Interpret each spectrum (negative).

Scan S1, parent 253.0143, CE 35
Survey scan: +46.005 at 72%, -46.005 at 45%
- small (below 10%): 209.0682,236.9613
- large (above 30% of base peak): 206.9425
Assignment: Likely inorganic or metal-containing ion. Elutes at 26.6 min.

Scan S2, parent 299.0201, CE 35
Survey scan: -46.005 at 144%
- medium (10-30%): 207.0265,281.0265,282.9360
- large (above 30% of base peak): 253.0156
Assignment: Losses from the precursor: CH2O2 to 253.0156. Formula candidates: C16H11O2S2- (63% of fragment height). Elutes at 26.1 min.

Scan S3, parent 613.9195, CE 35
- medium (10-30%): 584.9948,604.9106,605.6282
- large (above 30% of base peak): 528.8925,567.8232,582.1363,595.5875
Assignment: Likely inorganic or metal-containing ion. The spectrum may be mixed. Elutes at 27.1 min.

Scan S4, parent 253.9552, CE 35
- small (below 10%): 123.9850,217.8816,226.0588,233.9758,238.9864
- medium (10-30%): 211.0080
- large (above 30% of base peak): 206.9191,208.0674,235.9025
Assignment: Likely inorganic or metal-containing ion. Elutes at 25.8 min.

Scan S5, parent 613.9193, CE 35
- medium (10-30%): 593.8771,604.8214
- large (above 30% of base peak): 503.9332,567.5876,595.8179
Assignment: Likely inorganic or metal-containing ion. The spectrum may be mixed. Elutes at 26.0 min.

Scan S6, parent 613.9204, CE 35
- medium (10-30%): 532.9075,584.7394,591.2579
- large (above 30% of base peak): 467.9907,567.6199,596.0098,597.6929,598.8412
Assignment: Likely inorganic or metal-containing ion. The spectrum may be mixed. Elutes at 27.3 min.

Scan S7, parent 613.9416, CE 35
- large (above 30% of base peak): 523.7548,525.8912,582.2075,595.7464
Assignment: Likely inorganic or metal-containing ion. The spectrum may be mixed. Elutes at 23.6 min.

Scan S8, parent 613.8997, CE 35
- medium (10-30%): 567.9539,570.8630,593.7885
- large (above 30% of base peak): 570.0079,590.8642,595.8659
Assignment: Likely inorganic or metal-containing ion. Elutes at 25.3 min.

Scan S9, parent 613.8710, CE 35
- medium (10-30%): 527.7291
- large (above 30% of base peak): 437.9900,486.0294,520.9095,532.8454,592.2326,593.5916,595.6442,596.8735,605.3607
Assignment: Likely inorganic or metal-containing ion. The spectrum may be mixed. Elutes at 28.1 min.

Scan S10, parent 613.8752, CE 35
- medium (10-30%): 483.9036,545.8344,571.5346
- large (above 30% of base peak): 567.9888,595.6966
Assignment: Likely inorganic or metal-containing ion. The spectrum may be mixed. Elutes at 27.9 min.

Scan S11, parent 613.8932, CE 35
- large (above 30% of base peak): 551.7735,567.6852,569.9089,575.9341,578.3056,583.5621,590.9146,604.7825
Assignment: Likely inorganic or metal-containing ion. Elutes at 23.0 min.

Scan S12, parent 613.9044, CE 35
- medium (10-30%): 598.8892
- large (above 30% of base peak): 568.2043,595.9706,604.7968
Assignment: Likely inorganic or metal-containing ion. Elutes at 25.6 min.

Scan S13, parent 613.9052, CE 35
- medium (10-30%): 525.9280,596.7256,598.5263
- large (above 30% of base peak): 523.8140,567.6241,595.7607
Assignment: Likely inorganic or metal-containing ion. Elutes at 28.4 min.

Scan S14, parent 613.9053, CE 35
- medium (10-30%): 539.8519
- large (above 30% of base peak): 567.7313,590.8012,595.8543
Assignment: Likely inorganic or metal-containing ion. Elutes at 26.3 min.

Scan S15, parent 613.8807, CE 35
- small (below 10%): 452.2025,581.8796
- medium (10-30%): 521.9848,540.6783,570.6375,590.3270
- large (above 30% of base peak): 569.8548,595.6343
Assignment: Likely inorganic or metal-containing ion. The spectrum may be mixed. Elutes at 28.6 min.

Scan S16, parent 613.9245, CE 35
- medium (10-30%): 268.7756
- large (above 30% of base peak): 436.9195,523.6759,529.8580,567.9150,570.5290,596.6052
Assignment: Likely inorganic or metal-containing ion. Elutes at 24.7 min.

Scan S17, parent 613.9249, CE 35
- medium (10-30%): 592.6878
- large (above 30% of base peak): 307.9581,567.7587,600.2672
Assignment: Likely inorganic or metal-containing ion. The spectrum may be mixed. Elutes at 23.0 min.

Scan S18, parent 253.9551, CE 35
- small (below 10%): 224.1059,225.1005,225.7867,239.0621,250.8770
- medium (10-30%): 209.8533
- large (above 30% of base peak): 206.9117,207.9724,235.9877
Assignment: Likely inorganic or metal-containing ion. Elutes at 23.6 min.

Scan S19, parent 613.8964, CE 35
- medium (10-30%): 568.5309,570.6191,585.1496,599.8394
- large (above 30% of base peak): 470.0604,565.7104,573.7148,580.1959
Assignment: Likely inorganic or metal-containing ion. The spectrum may be mixed. Elutes at 26.7 min.

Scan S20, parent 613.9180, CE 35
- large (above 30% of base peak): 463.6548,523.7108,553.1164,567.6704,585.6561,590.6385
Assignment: Likely inorganic or metal-containing ion. The spectrum may be mixed. Elutes at 23.8 min.

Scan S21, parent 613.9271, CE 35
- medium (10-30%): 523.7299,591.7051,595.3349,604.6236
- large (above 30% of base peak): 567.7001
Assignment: Likely inorganic or metal-containing ion. The spectrum may be mixed. Elutes at 27.7 min.

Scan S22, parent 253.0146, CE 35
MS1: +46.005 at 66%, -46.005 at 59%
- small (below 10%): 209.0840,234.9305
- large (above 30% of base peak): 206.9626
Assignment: Likely inorganic or metal-containing ion. Elutes at 26.2 min.

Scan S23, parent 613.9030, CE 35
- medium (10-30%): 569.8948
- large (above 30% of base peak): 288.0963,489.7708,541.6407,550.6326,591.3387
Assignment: Likely inorganic or metal-containing ion. Elutes at 24.6 min.

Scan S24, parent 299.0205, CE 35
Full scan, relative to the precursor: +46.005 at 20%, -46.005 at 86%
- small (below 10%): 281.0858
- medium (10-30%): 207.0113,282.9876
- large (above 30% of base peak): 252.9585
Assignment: Likely inorganic or metal-containing ion. Elutes at 25.4 min.

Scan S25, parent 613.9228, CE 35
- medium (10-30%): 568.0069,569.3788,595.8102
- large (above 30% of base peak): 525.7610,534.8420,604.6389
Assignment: Likely inorganic or metal-containing ion. Elutes at 23.5 min.

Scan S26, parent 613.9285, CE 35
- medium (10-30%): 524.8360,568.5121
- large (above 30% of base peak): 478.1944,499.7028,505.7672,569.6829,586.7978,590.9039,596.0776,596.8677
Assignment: Likely inorganic or metal-containing ion. The spectrum may be mixed. Elutes at 25.8 min.

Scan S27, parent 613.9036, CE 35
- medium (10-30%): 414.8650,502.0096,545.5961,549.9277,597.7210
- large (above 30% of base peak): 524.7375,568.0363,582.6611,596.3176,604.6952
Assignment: Likely inorganic or metal-containing ion. The spectrum may be mixed. Elutes at 27.7 min.

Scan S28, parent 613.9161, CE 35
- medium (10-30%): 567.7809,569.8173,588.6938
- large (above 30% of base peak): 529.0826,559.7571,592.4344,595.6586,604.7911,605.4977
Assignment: Likely inorganic or metal-containing ion. The spectrum may be mixed. Elutes at 22.8 min.

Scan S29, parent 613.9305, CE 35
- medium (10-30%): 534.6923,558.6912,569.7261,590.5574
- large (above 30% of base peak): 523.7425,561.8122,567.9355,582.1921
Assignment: Likely inorganic or metal-containing ion. The spectrum may be mixed. Elutes at 26.4 min.

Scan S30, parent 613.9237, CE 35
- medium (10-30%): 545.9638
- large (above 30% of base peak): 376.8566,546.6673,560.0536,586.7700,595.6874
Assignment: Likely inorganic or metal-containing ion. The spectrum may be mixed. Elutes at 26.1 min.

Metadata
Instrument: LTQ-FT (Thermo Fisher Scientific)
Sample metadata: blank or medium control
Dataset: LC-MS analysis of parsley
Repository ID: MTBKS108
